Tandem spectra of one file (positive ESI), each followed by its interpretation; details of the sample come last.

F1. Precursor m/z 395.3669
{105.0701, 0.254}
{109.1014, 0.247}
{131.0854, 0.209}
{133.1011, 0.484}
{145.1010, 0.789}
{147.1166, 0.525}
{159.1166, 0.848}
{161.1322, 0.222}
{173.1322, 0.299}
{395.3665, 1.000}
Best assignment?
Small ions: 173.1322 C13H17+, 161.1322 C12H17+, 159.1166 C12H15+, 147.1166 C11H15+, 145.1010 C11H13+, 133.1011 C10H13+, 131.0854 C10H11+, 109.1014 C8H13+, 105.0701 C8H9+. tR 7.6 min.

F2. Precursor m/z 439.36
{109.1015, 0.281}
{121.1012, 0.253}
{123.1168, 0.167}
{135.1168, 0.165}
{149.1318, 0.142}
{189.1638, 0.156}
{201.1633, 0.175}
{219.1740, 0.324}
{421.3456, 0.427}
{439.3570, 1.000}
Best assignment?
Small ions: 149.1318 C11H17+, 135.1168 C10H15+, 123.1168 C9H15+, 109.1015 C8H13+. tR 7.7 min.

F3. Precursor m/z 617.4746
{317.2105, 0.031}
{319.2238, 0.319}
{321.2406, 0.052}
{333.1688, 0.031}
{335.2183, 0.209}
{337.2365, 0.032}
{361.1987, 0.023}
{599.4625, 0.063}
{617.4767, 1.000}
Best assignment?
Unknown. tR 7.7 min.

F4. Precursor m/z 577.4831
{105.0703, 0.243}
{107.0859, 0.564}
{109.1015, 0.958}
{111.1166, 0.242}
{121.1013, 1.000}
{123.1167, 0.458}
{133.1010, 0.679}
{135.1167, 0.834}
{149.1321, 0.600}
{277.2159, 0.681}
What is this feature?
Small ions: 149.1321 C11H17+, 135.1167 C10H15+, 133.1010 C10H13+, 123.1167 C9H15+, 111.1166 C8H15+, 109.1015 C8H13+, 107.0859 C8H11+, 105.0703 C8H9+. tR 7.8 min.

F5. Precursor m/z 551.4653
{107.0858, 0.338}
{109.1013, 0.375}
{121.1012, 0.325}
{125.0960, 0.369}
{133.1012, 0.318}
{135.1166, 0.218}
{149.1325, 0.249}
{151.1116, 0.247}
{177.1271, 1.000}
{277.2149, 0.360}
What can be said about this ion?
Small ions: 151.1116 C10H15O+, 149.1325 C11H17+, 135.1166 C10H15+, 133.1012 C10H13+, 125.0960 C8H13O+, 109.1013 C8H13+, 107.0858 C8H11+. tR 7.8 min.

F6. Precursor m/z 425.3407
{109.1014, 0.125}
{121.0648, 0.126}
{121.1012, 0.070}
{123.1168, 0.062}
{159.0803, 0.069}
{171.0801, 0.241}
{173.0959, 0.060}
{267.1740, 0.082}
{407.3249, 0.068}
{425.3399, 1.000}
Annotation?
Small ions: 123.1168 C9H15+, 121.0648 C8H9O+, 109.1014 C8H13+. tR 7.9 min.

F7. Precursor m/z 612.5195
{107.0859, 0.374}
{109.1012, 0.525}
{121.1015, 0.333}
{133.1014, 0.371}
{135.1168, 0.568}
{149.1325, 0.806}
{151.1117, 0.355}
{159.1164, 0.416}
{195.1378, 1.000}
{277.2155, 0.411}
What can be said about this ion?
Small ions: 159.1164 C12H15+, 151.1117 C10H15O+, 149.1325 C11H17+, 135.1168 C10H15+, 133.1014 C10H13+, 109.1012 C8H13+, 107.0859 C8H11+. tR 7.9 min.

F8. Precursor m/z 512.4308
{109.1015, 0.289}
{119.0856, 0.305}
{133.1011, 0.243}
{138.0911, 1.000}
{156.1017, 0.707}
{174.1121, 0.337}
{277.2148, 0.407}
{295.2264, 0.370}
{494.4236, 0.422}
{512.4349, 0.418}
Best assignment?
Small ions: 174.1121 C8H16NO3+, 156.1017 C8H14NO2+, 138.0911 C8H12NO+, 133.1011 C10H13+, 119.0856 C9H11+, 109.1015 C8H13+. tR 7.9 min.

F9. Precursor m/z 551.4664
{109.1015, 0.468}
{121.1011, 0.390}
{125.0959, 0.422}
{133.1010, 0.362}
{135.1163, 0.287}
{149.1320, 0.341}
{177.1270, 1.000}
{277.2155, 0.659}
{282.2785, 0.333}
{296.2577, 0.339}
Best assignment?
Small ions: 149.1320 C11H17+, 135.1163 C10H15+, 133.1010 C10H13+, 125.0959 C8H13O+, 109.1015 C8H13+. tR 7.9 min.

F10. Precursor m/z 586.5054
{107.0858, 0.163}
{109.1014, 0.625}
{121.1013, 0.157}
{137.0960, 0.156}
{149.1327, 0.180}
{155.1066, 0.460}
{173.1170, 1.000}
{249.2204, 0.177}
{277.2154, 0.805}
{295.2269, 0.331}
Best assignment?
Small ions: 173.1170 C9H17O3+, 155.1066 C9H15O2+, 149.1327 C11H17+, 137.0960 C9H13O+, 109.1014 C8H13+, 107.0858 C8H11+. tR 8.0 min.

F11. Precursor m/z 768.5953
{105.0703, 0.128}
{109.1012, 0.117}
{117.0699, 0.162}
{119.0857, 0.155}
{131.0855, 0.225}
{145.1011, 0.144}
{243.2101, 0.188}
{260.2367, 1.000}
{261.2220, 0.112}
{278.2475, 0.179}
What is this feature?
Small ions: 145.1011 C11H13+, 131.0855 C10H11+, 119.0857 C9H11+, 117.0699 C9H9+, 109.1012 C8H13+, 105.0703 C8H9+. tR 8.0 min.

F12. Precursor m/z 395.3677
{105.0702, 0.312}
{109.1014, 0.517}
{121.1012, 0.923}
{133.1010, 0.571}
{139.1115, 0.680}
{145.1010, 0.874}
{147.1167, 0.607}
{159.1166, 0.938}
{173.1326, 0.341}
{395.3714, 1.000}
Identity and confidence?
Small ions: 173.1326 C13H17+, 159.1166 C12H15+, 147.1167 C11H15+, 145.1010 C11H13+, 139.1115 C9H15O+, 133.1010 C10H13+, 109.1014 C8H13+, 105.0702 C8H9+. tR 8.0 min.

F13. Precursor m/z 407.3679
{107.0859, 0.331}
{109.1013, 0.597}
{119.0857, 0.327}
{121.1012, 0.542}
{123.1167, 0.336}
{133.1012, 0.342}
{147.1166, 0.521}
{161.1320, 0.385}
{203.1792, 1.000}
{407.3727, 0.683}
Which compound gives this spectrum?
Small ions: 161.1320 C12H17+, 147.1166 C11H15+, 133.1012 C10H13+, 123.1167 C9H15+, 119.0857 C9H11+, 109.1013 C8H13+, 107.0859 C8H11+. tR 8.0 min.

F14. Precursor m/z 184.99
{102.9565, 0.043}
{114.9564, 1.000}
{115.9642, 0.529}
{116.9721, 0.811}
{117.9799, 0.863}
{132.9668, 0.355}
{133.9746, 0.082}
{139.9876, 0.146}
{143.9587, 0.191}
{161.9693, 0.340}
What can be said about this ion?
Likely inorganic or metal-containing ion. Estimated probability 0.80. tR 8.1 min.

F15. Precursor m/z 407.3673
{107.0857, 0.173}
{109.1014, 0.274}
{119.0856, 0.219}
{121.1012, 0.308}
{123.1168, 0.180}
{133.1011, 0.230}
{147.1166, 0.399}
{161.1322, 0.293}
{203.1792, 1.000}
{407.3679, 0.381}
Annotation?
Small ions: 161.1322 C12H17+, 147.1166 C11H15+, 133.1011 C10H13+, 123.1168 C9H15+, 119.0856 C9H11+, 109.1014 C8H13+, 107.0857 C8H11+. tR 8.1 min.

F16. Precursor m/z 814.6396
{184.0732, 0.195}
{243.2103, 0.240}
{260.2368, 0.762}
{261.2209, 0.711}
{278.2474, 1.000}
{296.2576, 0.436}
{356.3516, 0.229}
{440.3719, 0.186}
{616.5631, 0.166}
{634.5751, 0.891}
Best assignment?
No annotation. tR 8.2 min.

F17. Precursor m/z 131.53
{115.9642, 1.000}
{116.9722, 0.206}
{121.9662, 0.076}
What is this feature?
Likely inorganic or metal-containing ion. Estimated probability 0.80. tR 8.2 min.

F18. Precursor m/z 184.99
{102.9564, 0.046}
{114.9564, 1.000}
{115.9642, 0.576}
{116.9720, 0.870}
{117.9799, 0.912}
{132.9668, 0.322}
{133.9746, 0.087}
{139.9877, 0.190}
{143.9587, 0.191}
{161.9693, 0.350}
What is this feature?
Likely inorganic or metal-containing ion. Estimated probability 0.80. tR 8.2 min.

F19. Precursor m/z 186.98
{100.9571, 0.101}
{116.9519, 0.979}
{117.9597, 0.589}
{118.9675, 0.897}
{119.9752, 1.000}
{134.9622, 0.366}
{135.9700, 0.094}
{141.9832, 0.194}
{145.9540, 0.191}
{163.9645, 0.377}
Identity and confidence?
Likely inorganic or metal-containing ion. Estimated probability 0.80. tR 8.2 min.

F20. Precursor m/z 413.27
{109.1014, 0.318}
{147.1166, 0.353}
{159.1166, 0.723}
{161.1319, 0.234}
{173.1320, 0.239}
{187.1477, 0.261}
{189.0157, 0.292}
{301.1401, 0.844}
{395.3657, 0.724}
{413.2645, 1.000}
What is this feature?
Small ions: 173.1320 C13H17+, 161.1319 C12H17+, 159.1166 C12H15+, 147.1166 C11H15+, 109.1014 C8H13+. tR 8.2 min.

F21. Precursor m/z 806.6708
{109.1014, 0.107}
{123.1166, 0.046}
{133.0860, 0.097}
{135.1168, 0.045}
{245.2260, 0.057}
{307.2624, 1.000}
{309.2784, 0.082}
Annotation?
Small ions: 133.0860 C6H13O3+, 109.1014 C8H13+. tR 8.3 min.

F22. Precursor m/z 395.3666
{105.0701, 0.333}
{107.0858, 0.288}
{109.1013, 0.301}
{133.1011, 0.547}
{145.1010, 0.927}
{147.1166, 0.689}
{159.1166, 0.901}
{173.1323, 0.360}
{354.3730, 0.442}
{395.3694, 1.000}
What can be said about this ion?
Small ions: 173.1323 C13H17+, 159.1166 C12H15+, 147.1166 C11H15+, 145.1010 C11H13+, 133.1011 C10H13+, 109.1013 C8H13+, 107.0858 C8H11+, 105.0701 C8H9+. tR 8.3 min.

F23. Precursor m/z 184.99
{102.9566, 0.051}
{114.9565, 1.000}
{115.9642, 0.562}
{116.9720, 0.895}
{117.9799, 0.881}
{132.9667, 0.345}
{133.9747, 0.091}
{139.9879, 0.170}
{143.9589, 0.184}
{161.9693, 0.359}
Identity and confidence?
Likely inorganic or metal-containing ion. Estimated probability 0.80. tR 8.3 min.

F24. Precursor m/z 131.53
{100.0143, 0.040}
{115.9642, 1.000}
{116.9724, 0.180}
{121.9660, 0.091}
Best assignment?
Likely inorganic or metal-containing ion. Estimated probability 0.80. tR 8.4 min.

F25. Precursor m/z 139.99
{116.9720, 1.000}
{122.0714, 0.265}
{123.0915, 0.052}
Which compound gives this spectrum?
No confident match or formula. tR 8.4 min.

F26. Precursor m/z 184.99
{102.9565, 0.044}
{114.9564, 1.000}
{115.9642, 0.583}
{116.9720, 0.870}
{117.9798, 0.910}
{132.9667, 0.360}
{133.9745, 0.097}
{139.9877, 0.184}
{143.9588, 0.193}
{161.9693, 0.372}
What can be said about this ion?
Likely inorganic or metal-containing ion. Estimated probability 0.80. tR 8.4 min.

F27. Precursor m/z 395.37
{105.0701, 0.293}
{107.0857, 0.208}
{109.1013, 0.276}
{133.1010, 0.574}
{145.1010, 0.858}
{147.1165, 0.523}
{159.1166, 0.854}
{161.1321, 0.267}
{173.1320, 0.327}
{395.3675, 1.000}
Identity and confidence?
Small ions: 173.1320 C13H17+, 161.1321 C12H17+, 159.1166 C12H15+, 147.1165 C11H15+, 145.1010 C11H13+, 133.1010 C10H13+, 109.1013 C8H13+, 107.0857 C8H11+, 105.0701 C8H9+. tR 8.5 min.

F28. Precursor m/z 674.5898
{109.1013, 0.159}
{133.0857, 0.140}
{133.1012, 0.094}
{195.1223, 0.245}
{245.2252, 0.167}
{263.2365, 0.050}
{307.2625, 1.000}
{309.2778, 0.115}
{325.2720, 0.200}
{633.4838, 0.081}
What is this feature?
Small ions: 133.1012 C10H13+, 133.0857 C6H13O3+, 109.1013 C8H13+. tR 8.5 min.

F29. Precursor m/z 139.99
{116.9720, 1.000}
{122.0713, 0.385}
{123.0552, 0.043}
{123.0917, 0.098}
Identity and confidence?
No confident match or formula. tR 8.5 min.

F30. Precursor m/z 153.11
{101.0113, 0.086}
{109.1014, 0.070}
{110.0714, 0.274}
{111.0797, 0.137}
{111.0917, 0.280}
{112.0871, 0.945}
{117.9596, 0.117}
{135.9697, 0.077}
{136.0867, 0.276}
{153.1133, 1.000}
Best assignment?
Unknown. tR 8.5 min.

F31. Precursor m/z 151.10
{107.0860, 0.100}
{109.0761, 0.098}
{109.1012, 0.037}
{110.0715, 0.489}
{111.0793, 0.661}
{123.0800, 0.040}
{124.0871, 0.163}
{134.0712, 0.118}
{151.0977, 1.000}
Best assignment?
Small ions: 123.0800 C8H11O+, 110.0715 C5H8N3+, 109.1012 C8H13+, 107.0860 C8H11+. tR 8.5 min.

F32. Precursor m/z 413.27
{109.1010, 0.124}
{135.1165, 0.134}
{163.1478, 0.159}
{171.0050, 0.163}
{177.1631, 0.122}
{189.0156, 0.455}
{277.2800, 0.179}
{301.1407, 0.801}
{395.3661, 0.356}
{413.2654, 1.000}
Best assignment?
Small ions: 163.1478 C12H19+, 135.1165 C10H15+, 109.1010 C8H13+. tR 8.5 min.

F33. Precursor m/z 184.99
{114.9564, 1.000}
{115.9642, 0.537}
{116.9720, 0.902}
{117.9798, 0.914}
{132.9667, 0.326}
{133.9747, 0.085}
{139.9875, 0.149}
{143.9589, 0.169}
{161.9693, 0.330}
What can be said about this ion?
Likely inorganic or metal-containing ion. Estimated probability 0.80. tR 8.5 min.

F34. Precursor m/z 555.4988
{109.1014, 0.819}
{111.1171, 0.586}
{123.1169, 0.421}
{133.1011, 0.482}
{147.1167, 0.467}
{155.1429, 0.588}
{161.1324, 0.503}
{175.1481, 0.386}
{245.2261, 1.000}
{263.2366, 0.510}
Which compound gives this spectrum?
Small ions: 161.1324 C12H17+, 155.1429 C10H19O+, 147.1167 C11H15+, 133.1011 C10H13+, 123.1169 C9H15+, 111.1171 C8H15+, 109.1014 C8H13+. tR 8.6 min.

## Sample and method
Organisms in the study include: Homo sapiens, Felis catus
Mass spectrometer: qExactive
Method: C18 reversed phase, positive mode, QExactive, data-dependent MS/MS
Extract: 70% methanol swab extract
Data set: Fermentation Festival Samples GNPS
Accession: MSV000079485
